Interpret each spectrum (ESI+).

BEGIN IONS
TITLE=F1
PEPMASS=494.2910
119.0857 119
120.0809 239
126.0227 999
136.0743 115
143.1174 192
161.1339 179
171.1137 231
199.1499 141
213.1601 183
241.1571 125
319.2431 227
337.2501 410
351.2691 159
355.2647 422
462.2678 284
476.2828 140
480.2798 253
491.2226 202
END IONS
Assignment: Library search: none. Formula: undetermined. Small ions: 143.1174 C7H15N2O+, 119.0857 C9H11+. Retention time: 4.5 min.

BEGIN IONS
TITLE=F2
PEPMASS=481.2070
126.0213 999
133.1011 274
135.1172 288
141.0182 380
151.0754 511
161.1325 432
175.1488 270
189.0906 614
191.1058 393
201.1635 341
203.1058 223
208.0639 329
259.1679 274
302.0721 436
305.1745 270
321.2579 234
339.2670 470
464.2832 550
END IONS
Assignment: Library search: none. Formula: undetermined. Losses from the precursor: C6H8O6 to 305.1745. Small ions: 161.1325 C12H17+, 151.0754 C9H11O2+, 141.0182 C6H5O4+, 135.1172 C10H15+, 133.1011 C10H13+. Retention time: 4.2 min.

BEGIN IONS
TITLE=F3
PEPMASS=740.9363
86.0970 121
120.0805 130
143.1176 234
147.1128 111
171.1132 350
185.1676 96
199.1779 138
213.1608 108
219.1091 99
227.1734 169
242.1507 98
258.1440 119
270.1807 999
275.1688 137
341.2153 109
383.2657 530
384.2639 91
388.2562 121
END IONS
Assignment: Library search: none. Formula: undetermined. Small ions: 147.1128 C6H15N2O2+, 143.1176 C7H15N2O+. Retention time: 4.5 min.

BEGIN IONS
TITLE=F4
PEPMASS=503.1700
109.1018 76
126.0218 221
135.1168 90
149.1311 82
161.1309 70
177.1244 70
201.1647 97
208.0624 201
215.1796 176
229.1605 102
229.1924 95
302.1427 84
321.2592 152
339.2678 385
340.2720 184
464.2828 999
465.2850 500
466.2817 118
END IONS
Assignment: Ion formula C29H27O8+; adduct and structure open. This scan alone may not settle the call. Some main peaks are unassigned, so the spectrum may be mixed. Retention time: 4.9 min.

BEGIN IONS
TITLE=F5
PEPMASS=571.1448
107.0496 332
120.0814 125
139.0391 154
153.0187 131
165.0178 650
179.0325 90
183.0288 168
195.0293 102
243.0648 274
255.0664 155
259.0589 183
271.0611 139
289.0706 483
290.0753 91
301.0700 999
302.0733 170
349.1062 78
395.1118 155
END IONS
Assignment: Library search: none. Formula: undetermined. Losses from the precursor: C6H8O6 to 395.1118. Small ions: 139.0391 C7H7O3+, 107.0496 C7H7O+. Retention time: 3.8 min.

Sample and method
Organism or sample type: Mus musculus
MS platform: impact
Preparation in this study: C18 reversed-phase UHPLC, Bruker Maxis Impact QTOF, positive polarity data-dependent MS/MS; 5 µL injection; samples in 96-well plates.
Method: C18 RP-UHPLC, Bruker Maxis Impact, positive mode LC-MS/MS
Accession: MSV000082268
